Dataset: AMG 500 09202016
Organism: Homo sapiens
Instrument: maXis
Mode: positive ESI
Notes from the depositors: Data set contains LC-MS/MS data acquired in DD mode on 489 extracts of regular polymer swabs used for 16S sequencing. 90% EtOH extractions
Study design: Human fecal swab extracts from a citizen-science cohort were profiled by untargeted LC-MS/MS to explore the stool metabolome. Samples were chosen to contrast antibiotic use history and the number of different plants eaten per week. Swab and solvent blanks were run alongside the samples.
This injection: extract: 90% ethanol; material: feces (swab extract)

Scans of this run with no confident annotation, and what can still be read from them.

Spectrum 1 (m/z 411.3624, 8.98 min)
(81.0716 44)
(83.0488 14) <C5H7O+>
(83.0859 338) <C6H11+>
(95.0494 14)
(97.0649 125) <C6H9O+>
(97.1006 34) <C7H13+>
(109.0637 134) <C7H9O+>
(109.1041 15)
(123.0801 59) <C8H11O+>
(135.1068 16)
(139.1503 46)
(145.1038 15)
(149.1301 15)
(150.0972 21)
(163.1438 17)
(165.0717 16)
(171.1102 18)
(175.1056 16)
(175.1421 15)
(201.1236 16)
(213.1611 20)
(253.1547 16)
(275.2706 19)
(327.2642 27)
(391.3740 15)
(394.4092 21)
(405.4905 17)
(411.3614 999) <C29H47O+ precursor>
Ion formula C29H47O+; adduct and structure open. A better scan would help confirm this.
Possible structures for C29H46O [M+H]+ (probability): 0.11 CC(C)=C(C)CCC(C)C1CCC2C3C(C)CC4=CC(=O)CCC4(C)C3CCC12C; 0.08 Stigmasta-4,22-dien-3-one, CCC(C=CC(C)C1CCC2C3CCC4=CC(=O)CCC4(C)C3CCC12C)C(C)C; 0.07 C=C(CCC(C)C1CCC2C3CCC4=CC(=O)CCC4(C)C3CCC12C)C(C)(C)C; 0.07 C=C(C)C(C)(C)CCC(C)C1CCC2C3CCC4=CC(=O)CCC4(C)C3CCC12C; 0.05 Stigmasta-4,25-dien-3-one, C=C(C)C(CC)CCC(C)C1CCC2C3CCC4=CC(=O)CCC4(C)C3CCC12C; 0.62 not listed

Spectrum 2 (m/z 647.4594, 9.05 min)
(91.0555 24)
(105.0708 39)
(115.0755 22)
(131.0852 18) <C10H11+>
(147.1161 213) <C11H15+>
(159.0235 32)
(189.1638 28) <C14H21+>
(217.1624 19)
(235.0489 200)
(285.3032 17)
(291.1111 221)
(292.1184 49)
(311.2885 31)
(329.1674 28)
(347.1743 278) <C20H28O3P+>
(348.1804 60)
(367.1485 30)
(385.2296 20)
(386.2471 22)
(403.2408 19) <C24H36O3P+>
(404.2445 21)
(423.2070 22) <C26H32O3P+>
(424.2115 18)
(441.2913 73)
(442.3009 38)
(591.3983 21) <C38H56O3P+ (loss of C4H8)>
(644.5983 18)
(647.4577 999) <C42H64O3P+ precursor>
Tentatively Irgafos 168, CC(C)(C)c1ccc(OP(Oc2ccc(C(C)(C)C)cc2C(C)(C)C)Oc2ccc(C(C)(C)C)cc2C(C)(C)C)c(C(C)(C)C)c1 (C42H63O3P, [M+H]+). Likely class: Benzene and substituted derivatives.
Possible structures for C42H63O3P [M+H]+ (probability): 0.66 Irgafos 168, CC(C)(C)c1ccc(OP(Oc2ccc(C(C)(C)C)cc2C(C)(C)C)Oc2ccc(C(C)(C)C)cc2C(C)(C)C)c(C(C)(C)C)c1; 0.03 tris[2-tert-butyl-4-(2-methylpropyl)phenyl] phosphite, CC(C)Cc1ccc(OP(Oc2ccc(CC(C)C)cc2C(C)(C)C)Oc2ccc(CC(C)C)cc2C(C)(C)C)c(C(C)(C)C)c1; 0.31 not listed

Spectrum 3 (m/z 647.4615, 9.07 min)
(91.0541 8) <C7H7+>
(115.0583 9)
(119.0852 8) <C9H11+>
(141.0117 9)
(147.1168 111) <C11H15+>
(148.1191 15)
(159.0178 13)
(161.1345 17)
(189.1625 19) <C14H21+>
(231.0689 8)
(235.0522 95)
(236.0543 18)
(283.2574 12)
(291.1148 94)
(292.1241 17) <C23H16+•>
(311.2967 18)
(347.1779 88)
(348.1830 27)
(367.1469 9) <C22H24O3P+>
(385.2301 19)
(403.2336 10)
(423.2063 8) <C26H32O3P+>
(441.2948 34)
(442.3031 17)
(591.3999 16)
(632.6270 17)
(644.4628 9)
(647.4600 999) <C42H64O3P+ precursor>
Tentatively Irgafos 168, CC(C)(C)c1ccc(OP(Oc2ccc(C(C)(C)C)cc2C(C)(C)C)Oc2ccc(C(C)(C)C)cc2C(C)(C)C)c(C(C)(C)C)c1 (C42H63O3P, [M+H]+).
Possible structures for C42H63O3P [M+H]+ (probability): 0.58 Irgafos 168, CC(C)(C)c1ccc(OP(Oc2ccc(C(C)(C)C)cc2C(C)(C)C)Oc2ccc(C(C)(C)C)cc2C(C)(C)C)c(C(C)(C)C)c1; 0.04 tris(3,5-ditert-butylphenyl) phosphite, CC(C)(C)c1cc(OP(Oc2cc(C(C)(C)C)cc(C(C)(C)C)c2)Oc2cc(C(C)(C)C)cc(C(C)(C)C)c2)cc(C(C)(C)C)c1; 0.38 not listed

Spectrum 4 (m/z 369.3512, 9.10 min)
(81.0690 70) <C6H9+>
(85.1014 47) <C6H13+>
(91.0533 55) <C7H7+>
(95.0847 159) <C7H11+>
(97.1007 82) <C7H13+>
(107.0870 65)
(109.0995 98)
(121.1033 47)
(123.1192 72)
(125.1305 61)
(133.1028 66)
(135.1174 266) <C10H15+>
(147.1152 239)
(149.1359 69)
(159.1190 58)
(161.1311 266) <C12H17+>
(163.1460 49)
(175.1479 167) <C13H19+>
(179.1773 59)
(189.1677 75)
(215.1864 61)
(217.1994 86)
(229.1922 92)
(233.2313 49)
(247.2427 53) <C18H31+>
(257.2273 59) <C19H29+>
(259.2431 57) <C19H31+>
(369.3509 999) <C27H45+ precursor>
Ion C27H45+, likely [M+H-H2O]+ of C27H46O; structure open. A better scan would help confirm this.
Possible structures (probability): 0.18 Cholesterol, CC(C)CCCC(C)C1CCC2C3CC=C4CC(O)CCC4(C)C3CCC12C as [M+H-H2O]+; 0.09 CCCCCCC(C)C1CCC2C3CC=C4CC(O)CCC4(C)C3CCC12C as [M+H-H2O]+; 0.06 5-beta-cholestan-3-beta,6-beta-diol, CC(C)CCCC(C)C1CCC2C3CC(O)C4CC(O)CCC4(C)C3CCC12C as [M+H-2H2O]+; 0.05 5beta-cholestane-3alpha,7alpha-diol, CC(C)CCCC(C)C1CCC2C3C(O)CC4CC(O)CCC4(C)C3CCC12C as [M+H-2H2O]+; 0.04 CC(CCC(C)(C)C)C1CCC2C3CC=C4CC(O)CCC4(C)C3CCC12C as [M+H-H2O]+; 0.58 not listed

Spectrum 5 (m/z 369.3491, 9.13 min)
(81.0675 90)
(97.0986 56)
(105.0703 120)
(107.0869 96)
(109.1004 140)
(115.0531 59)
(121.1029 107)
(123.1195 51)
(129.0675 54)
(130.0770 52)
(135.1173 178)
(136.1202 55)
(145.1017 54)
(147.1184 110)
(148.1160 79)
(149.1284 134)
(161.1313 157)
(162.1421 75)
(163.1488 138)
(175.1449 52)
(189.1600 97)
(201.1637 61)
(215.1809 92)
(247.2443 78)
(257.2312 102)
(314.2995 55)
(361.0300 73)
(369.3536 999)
Ion formula C27H45+; adduct and structure open. A better scan would help confirm this.

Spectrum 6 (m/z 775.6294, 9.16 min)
(227.1999 991) <C14H27O2+>
(228.2025 130)
(255.2317 533) <C16H31O2+>
(256.2351 51)
(283.2623 571) <C18H35O2+>
(284.2668 88)
(311.2941 999) <C20H39O2+>
(312.2953 197)
Best ion formula, uncertain: C44H87O10+. This ion alone may not settle the call.

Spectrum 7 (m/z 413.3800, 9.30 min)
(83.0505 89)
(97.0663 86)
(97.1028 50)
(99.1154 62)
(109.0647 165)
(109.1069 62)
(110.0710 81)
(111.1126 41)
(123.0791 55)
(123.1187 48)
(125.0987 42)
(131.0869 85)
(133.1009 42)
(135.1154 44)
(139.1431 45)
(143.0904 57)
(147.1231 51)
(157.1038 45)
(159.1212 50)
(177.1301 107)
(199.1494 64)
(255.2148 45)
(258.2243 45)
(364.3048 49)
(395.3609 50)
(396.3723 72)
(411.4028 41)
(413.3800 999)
Ion formula C29H49O+; adduct and structure open. A better scan would help confirm this.

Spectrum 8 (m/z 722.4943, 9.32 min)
(147.1185 44)
(307.1146 42)
(311.2950 84) <C20H39O2+>
(327.0803 396)
(328.0815 152)
(383.1404 217)
(385.1566 42)
(439.2040 536) <C26H32O4P+>
(439.8157 35)
(440.2122 175) <C26H33O4P+•>
(441.2128 39)
(495.2677 908) <C30H40O4P+>
(496.2716 279)
(551.3338 116)
(552.3333 131) <C34H49O4P+•>
(607.3928 309)
(608.4002 67)
(663.4570 999)
(664.4566 410) <C42H65O4P+•>
(665.4626 129)
(685.4418 52)
(686.4555 40)
Best ion formula, uncertain: C44H69NO5P+.

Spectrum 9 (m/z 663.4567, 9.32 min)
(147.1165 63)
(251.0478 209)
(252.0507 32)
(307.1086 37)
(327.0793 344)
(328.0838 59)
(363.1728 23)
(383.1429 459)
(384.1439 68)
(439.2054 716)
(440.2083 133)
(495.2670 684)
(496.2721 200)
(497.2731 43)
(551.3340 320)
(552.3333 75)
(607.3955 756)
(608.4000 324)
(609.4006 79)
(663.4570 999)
Ion formula C42H64O4P+; adduct and structure open.

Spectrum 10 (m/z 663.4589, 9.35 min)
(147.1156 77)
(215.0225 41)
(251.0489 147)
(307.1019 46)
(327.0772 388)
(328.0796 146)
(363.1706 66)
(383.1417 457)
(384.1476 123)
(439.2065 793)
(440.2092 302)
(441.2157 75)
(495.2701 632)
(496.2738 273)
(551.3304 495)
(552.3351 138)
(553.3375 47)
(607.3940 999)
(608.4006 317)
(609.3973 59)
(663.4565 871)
[M+H]+ of C42H63O4P, probably Tris(2,4-di-tert-butylphenyl)phosphate, CC(C)(C)c1ccc(OP(=O)(Oc2ccc(C(C)(C)C)cc2C(C)(C)C)Oc2ccc(C(C)(C)C)cc2C(C)(C)C)c(C(C)(C)C)c1.

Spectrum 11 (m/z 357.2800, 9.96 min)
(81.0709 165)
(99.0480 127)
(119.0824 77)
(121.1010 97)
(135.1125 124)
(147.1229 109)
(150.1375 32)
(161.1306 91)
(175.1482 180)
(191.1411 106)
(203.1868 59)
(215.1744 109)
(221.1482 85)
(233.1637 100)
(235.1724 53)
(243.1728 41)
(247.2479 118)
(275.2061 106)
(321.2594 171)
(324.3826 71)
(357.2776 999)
Ion formula C24H37O2+; adduct and structure open. A better scan would help confirm this.

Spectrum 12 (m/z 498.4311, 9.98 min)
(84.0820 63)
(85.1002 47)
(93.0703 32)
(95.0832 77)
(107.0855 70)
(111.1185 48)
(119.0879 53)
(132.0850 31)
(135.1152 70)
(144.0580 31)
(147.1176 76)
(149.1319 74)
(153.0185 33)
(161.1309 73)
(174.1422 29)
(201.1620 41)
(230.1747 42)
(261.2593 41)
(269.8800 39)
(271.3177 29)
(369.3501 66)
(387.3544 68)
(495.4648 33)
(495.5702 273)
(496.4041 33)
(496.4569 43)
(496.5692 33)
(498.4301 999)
Best ion formula, uncertain: C33H56NO2+. A better scan would help confirm this.

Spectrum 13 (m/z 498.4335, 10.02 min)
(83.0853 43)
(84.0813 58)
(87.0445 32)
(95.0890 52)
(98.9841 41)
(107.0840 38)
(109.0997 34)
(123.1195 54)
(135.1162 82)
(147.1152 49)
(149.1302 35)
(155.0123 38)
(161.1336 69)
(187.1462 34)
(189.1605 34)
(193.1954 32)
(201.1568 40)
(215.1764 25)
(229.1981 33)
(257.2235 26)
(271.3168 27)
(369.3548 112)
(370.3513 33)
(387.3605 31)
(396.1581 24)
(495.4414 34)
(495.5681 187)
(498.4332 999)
Best ion formula, uncertain: C33H56NO2+. A better scan would help confirm this.

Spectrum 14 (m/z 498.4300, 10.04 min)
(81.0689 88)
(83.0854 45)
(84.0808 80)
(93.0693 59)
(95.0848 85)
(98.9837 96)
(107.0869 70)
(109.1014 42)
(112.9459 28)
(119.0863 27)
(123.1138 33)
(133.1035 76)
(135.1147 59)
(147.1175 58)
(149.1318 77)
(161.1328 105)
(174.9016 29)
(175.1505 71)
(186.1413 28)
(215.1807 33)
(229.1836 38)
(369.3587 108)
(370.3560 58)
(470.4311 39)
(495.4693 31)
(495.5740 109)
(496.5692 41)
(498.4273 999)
Ion formula C33H56NO2+; adduct and structure open.

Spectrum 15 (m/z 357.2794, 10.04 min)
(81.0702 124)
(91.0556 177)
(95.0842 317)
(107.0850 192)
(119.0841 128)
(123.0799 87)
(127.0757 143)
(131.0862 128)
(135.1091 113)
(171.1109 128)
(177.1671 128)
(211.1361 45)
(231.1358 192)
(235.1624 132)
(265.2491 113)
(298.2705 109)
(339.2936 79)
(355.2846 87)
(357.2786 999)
Best ion formula, uncertain: C24H37O2+. A better scan would help confirm this.
